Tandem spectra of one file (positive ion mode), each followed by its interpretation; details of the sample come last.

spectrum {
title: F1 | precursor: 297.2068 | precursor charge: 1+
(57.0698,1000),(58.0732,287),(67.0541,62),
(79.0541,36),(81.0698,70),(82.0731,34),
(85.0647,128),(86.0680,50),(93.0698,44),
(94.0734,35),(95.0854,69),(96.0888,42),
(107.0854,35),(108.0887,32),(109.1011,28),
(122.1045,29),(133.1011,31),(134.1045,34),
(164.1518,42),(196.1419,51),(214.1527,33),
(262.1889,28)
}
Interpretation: Ion formula probably C17H29O4+. Confidence 0.84. Elutes at 7.7 min.
Fragment ions: m/z 57.0698 C4H9+; m/z 67.0541 C5H7+; m/z 81.0698 C6H9+; m/z 85.0647 C5H9O+; m/z 93.0698 C7H9+; m/z 95.0854 C7H11+

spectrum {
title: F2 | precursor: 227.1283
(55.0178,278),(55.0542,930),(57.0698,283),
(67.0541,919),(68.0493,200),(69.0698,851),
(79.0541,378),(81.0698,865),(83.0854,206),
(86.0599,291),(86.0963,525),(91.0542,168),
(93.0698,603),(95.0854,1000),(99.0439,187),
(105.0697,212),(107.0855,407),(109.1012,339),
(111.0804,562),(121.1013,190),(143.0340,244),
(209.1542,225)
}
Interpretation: Precursor loses C5H8O4 to 95.0854, C6H10O4 to 81.0698. By mass alone: 143.0340 C6H7O4+, 121.1013 C9H13+, 111.0804 C7H11O+, 109.1012 C8H13+, 107.0855 C8H11+, 105.0697 C8H9+, 99.0439 C5H7O2+, 95.0854 C7H11+, 93.0698 C7H9+, 91.0542 C7H7+, 86.0963 C5H12N+, 83.0854 C6H11+, 81.0698 C6H9+, 79.0541 C6H7+, 69.0698 C5H9+, 68.0493 C4H6N+, 67.0541 C5H7+, 57.0698 C4H9+, 55.0542 C4H7+, 55.0178 C3H3O+. Elutes at 7.3 min.

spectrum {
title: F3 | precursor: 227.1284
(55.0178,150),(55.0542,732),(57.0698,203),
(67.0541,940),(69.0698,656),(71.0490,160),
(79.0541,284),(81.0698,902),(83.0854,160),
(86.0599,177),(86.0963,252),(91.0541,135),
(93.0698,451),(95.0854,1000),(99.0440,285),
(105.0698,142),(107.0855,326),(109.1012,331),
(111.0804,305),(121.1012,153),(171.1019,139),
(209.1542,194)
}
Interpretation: Precursor loses C5H8O4 to 95.0854, C6H10O4 to 81.0698. By mass alone: 171.1019 C9H15O3+, 121.1012 C9H13+, 111.0804 C7H11O+, 109.1012 C8H13+, 107.0855 C8H11+, 105.0698 C8H9+, 99.0440 C5H7O2+, 95.0854 C7H11+, 93.0698 C7H9+, 91.0541 C7H7+, 86.0963 C5H12N+, 83.0854 C6H11+, 81.0698 C6H9+, 79.0541 C6H7+, 71.0490 C4H7O+, 69.0698 C5H9+, 67.0541 C5H7+, 57.0698 C4H9+, 55.0542 C4H7+, 55.0178 C3H3O+. Elutes at 7.4 min.

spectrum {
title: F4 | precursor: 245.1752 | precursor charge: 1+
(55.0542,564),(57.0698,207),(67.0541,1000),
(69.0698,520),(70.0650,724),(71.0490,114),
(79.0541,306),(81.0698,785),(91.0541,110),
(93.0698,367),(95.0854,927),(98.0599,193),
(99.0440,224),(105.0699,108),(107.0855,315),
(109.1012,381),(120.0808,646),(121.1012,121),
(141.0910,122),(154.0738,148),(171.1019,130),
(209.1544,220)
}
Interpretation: Precursor loses 2 H2O to 209.1544. By mass alone: 171.1019 C9H15O3+, 141.0910 C8H13O2+, 120.0808 C8H10N+, 109.1012 C8H13+, 99.0440 C5H7O2+, 95.0854 C7H11+, 81.0698 C6H9+, 71.0490 C4H7O+, 70.0650 C4H8N+, 69.0698 C5H9+, 67.0541 C5H7+, 57.0698 C4H9+, 55.0542 C4H7+. Elutes at 7.7 min.

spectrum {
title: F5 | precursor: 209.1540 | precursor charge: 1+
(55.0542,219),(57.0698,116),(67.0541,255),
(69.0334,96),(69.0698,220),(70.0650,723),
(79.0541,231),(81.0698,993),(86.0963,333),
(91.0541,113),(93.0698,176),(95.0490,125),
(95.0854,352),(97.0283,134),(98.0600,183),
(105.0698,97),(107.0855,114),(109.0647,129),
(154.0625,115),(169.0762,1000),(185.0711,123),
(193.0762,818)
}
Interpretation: By mass alone: 109.0647 C7H9O+, 107.0855 C8H11+, 105.0698 C8H9+, 97.0283 C5H5O2+, 95.0854 C7H11+, 95.0490 C6H7O+, 93.0698 C7H9+, 91.0541 C7H7+, 86.0963 C5H12N+, 81.0698 C6H9+, 79.0541 C6H7+, 69.0698 C5H9+, 69.0334 C4H5O+, 67.0541 C5H7+, 57.0698 C4H9+, 55.0542 C4H7+. Elutes at 7.7 min.

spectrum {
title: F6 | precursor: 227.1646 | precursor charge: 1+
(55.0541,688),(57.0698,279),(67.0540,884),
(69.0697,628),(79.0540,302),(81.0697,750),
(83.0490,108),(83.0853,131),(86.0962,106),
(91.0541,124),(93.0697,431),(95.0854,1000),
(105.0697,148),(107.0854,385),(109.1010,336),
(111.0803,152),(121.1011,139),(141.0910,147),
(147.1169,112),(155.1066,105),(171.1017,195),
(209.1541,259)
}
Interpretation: Precursor loses H2O to 209.1541, C4H8 to 171.1017. By mass alone: 171.1017 C9H15O3+, 155.1066 C9H15O2+, 141.0910 C8H13O2+, 121.1011 C9H13+, 111.0803 C7H11O+, 109.1010 C8H13+, 107.0854 C8H11+, 95.0854 C7H11+, 93.0697 C7H9+, 83.0853 C6H11+, 83.0490 C5H7O+, 81.0697 C6H9+, 79.0540 C6H7+, 69.0697 C5H9+, 67.0540 C5H7+, 57.0698 C4H9+, 55.0541 C4H7+. Elutes at 7.3 min.

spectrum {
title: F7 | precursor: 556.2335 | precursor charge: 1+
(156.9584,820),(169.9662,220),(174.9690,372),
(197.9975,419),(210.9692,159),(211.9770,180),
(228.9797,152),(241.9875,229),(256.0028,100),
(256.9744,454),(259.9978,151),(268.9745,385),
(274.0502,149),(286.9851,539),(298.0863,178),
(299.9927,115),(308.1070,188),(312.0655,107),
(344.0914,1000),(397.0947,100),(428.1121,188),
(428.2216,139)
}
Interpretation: Candidate ion formulas, none certain: C25H38N3O9S+, score 0.16. Elutes at 7.8 min.

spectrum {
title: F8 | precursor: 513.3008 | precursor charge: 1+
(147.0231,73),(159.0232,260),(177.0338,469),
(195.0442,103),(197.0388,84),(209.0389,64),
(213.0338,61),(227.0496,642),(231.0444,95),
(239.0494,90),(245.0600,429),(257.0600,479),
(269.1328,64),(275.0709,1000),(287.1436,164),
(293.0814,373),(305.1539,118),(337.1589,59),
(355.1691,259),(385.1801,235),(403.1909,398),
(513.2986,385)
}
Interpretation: Candidate ion formulas, none certain: C34H41O4+, score 0.76. If C34H41O4+: fragments: 403.1909 C26H27O4+, 385.1801 C26H25O3+, 355.1691 C25H23O2+, 337.1589 C25H21O+, 305.1539 C21H21O2+, 293.0814 C18H13O4+, 287.1436 C21H19O+, 275.0709 C18H11O3+, 269.1328 C21H17+, 245.0600 C17H9O2+, 195.0442 C13H7O2+. Elutes at 7.5 min.

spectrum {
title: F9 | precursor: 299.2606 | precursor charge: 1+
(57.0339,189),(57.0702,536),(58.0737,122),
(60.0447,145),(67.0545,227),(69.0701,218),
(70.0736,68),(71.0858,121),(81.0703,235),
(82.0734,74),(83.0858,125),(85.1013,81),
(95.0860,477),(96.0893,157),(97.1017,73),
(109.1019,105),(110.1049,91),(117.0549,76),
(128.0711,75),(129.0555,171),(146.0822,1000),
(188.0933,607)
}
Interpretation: By mass alone: 97.1017 C7H13+, 95.0860 C7H11+, 85.1013 C6H13+, 83.0858 C6H11+, 81.0703 C6H9+, 71.0858 C5H11+, 69.0701 C5H9+, 67.0545 C5H7+, 60.0447 C2H6NO+, 57.0702 C4H9+, 57.0339 C3H5O+. Elutes at 7.6 min.

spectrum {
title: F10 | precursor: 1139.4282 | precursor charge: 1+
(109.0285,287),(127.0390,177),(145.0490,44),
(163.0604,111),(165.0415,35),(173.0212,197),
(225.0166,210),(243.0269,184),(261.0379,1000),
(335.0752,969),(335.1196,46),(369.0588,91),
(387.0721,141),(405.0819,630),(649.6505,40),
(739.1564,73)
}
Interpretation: By mass alone: 127.0390 C6H7O3+, 109.0285 C6H5O2+. Elutes at 7.9 min.

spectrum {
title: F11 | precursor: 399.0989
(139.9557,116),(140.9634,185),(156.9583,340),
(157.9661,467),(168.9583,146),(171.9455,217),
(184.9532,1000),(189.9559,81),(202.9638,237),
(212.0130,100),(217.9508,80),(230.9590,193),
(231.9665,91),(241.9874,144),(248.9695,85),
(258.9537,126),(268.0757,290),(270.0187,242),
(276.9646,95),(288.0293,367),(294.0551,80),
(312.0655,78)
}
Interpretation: Candidate ion formulas, none certain: C18H20N2NaO5S+, score 0.08. Elutes at 7.8 min.

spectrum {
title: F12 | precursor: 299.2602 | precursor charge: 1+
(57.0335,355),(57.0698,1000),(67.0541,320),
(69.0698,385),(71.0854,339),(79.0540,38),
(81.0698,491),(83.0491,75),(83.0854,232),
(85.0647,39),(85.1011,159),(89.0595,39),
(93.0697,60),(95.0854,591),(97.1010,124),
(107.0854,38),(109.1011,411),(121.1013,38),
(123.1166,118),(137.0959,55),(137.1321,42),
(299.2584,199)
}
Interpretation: Likely the lipid MG 15:0 (C18H36O4, [M+H-H2O]+). Confidence 0.80. Elutes at 7.4 min.
Fragment ions: m/z 57.0335 C3H5O+; m/z 57.0698 C4H9+; m/z 67.0541 C5H7+; m/z 69.0698 C5H9+; m/z 71.0854 C5H11+; m/z 81.0698 C6H9+; m/z 83.0491 C5H7O+; m/z 83.0854 C6H11+; m/z 85.1011 C6H13+; m/z 93.0697 C7H9+; m/z 95.0854 C7H11+; m/z 97.1010 C7H13+; m/z 109.1011 C8H13+; m/z 123.1166 C9H15+; m/z 137.0959 C9H13O+; m/z 137.1321 C10H17+; m/z 299.2584 C18H35O3+ (precursor)

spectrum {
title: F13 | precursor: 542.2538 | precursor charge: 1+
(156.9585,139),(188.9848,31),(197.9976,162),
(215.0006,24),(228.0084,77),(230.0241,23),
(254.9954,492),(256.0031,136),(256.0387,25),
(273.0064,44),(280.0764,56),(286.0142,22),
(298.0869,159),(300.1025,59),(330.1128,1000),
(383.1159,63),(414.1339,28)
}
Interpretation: Ion formula probably C27H41ClNO8+. A better scan would help confirm this. Elutes at 7.5 min.

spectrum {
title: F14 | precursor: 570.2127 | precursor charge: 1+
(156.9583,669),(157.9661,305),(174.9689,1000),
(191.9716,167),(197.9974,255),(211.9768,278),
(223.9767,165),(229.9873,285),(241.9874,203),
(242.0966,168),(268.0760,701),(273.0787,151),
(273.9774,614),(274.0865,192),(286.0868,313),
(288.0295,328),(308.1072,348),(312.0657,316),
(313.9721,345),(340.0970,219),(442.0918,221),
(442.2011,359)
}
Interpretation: Candidate ion formulas, none certain: C25H36N3O10S+, score 0.14. Elutes at 7.9 min.

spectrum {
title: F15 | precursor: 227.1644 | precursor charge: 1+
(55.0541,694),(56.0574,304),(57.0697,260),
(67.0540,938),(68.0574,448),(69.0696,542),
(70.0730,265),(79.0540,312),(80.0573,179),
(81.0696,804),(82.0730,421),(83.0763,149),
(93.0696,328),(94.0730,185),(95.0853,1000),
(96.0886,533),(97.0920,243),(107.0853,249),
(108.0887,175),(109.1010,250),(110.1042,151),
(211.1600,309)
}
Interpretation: C13H23O3+; most likely C13H22O3 as [M+H]+. No structure assigned. Confidence 0.90. Elutes at 7.7 min.
Fragment ions: m/z 55.0541 C4H7+; m/z 57.0697 C4H9+; m/z 67.0540 C5H7+; m/z 69.0696 C5H9+; m/z 79.0540 C6H7+; m/z 81.0696 C6H9+; m/z 93.0696 C7H9+; m/z 95.0853 C7H11+; m/z 107.0853 C8H11+; m/z 109.1010 C8H13+

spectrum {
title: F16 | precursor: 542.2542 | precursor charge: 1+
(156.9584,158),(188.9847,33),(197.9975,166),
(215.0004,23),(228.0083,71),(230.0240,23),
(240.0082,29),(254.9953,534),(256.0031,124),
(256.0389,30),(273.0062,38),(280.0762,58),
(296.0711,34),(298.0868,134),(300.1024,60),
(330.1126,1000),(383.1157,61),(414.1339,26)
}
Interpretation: Ion formula probably C27H41ClNO8+. A better scan would help confirm this. Elutes at 7.5 min.

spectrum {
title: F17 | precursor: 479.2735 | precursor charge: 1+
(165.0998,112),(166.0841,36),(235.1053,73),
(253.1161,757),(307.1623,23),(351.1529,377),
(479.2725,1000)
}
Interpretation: Ion formula probably C23H40N2NaO7+. Likely class: Carboxylic acids and derivatives. Another ion of the same compound would help confirm this. Confidence 0.79. Elutes at 7.3 min.
Fragment ions: m/z 165.0998 C7H14N2NaO+; m/z 166.0841 C7H13NNaO2+; m/z 235.1053 C10H16N2NaO3+; m/z 253.1161 C10H18N2NaO4+; m/z 351.1529 C15H24N2NaO6+; m/z 479.2725 C23H40N2NaO7+ (precursor)

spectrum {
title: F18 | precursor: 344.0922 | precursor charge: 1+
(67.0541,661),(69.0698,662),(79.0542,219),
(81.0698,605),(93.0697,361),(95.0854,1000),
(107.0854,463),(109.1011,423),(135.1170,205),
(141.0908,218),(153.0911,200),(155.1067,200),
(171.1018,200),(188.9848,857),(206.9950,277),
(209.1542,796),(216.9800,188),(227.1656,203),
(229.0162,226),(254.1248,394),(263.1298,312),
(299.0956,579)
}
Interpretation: By mass alone: 171.1018 C9H15O3+, 155.1067 C9H15O2+, 153.0911 C9H13O2+, 141.0908 C8H13O2+, 135.1170 C10H15+, 109.1011 C8H13+, 107.0854 C8H11+, 95.0854 C7H11+, 93.0697 C7H9+, 81.0698 C6H9+, 79.0542 C6H7+, 69.0698 C5H9+, 67.0541 C5H7+. Elutes at 7.5 min.

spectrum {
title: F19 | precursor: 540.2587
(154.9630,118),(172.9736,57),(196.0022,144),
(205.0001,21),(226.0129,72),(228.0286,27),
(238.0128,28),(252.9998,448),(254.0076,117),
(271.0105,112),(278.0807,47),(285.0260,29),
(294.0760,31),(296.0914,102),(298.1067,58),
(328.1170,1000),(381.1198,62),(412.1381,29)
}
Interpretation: Candidate ion formulas, none certain: C30H38NO8+, score 0.08. Elutes at 7.5 min.

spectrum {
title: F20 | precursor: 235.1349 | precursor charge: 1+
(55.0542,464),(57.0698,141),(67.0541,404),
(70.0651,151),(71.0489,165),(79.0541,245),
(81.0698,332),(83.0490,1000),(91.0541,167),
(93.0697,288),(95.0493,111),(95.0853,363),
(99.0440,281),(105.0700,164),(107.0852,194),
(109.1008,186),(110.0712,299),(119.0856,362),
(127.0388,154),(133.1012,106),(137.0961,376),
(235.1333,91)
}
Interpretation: By mass alone: 137.0961 C9H13O+, 133.1012 C10H13+, 119.0856 C9H11+, 105.0700 C8H9+, 95.0493 C6H7O+, 71.0489 C4H7O+, 57.0698 C4H9+, 55.0542 C4H7+. Elutes at 7.8 min.

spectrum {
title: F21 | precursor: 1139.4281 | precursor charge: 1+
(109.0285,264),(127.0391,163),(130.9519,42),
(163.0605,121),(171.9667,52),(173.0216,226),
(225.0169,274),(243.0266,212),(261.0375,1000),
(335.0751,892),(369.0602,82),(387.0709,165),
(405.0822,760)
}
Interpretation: By mass alone: 127.0391 C6H7O3+, 109.0285 C6H5O2+. Elutes at 7.7 min.

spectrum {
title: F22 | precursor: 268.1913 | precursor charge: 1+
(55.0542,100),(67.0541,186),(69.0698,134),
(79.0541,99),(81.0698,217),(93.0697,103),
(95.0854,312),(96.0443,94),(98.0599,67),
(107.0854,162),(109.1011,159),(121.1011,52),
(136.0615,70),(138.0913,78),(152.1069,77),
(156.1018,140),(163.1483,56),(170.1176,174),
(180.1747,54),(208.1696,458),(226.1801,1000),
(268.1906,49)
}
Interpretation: C15H26NO3+; most likely C15H25NO3 as [M+H]+. No structure assigned. Confidence 0.83. Elutes at 7.3 min.
Fragment ions: m/z 55.0542 C4H7+; m/z 67.0541 C5H7+; m/z 69.0698 C5H9+; m/z 79.0541 C6H7+; m/z 81.0698 C6H9+; m/z 93.0697 C7H9+; m/z 95.0854 C7H11+; m/z 96.0443 C5H6NO+; m/z 98.0599 C5H8NO+; m/z 107.0854 C8H11+; m/z 109.1011 C8H13+; m/z 121.1011 C9H13+; m/z 138.0913 C8H12NO+; m/z 152.1069 C9H14NO+; m/z 156.1018 C8H14NO2+; m/z 163.1483 C12H19+; m/z 170.1176 C9H16NO2+ loss of C6H10O; m/z 180.1747 C12H22N+ loss of C3H4O3; m/z 208.1696 C13H22NO+ loss of C2H4O2; m/z 226.1801 C13H24NO2+ loss of C2H2O; m/z 268.1906 C15H26NO3+ (precursor)

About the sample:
Organism or sample type: Streptomyces coelicolor
Mass spectrometer: Orbitrap ID-X
Sample: extract: ethyl acetate; method: Orbitrap ID-X LC-MS/MS
Project: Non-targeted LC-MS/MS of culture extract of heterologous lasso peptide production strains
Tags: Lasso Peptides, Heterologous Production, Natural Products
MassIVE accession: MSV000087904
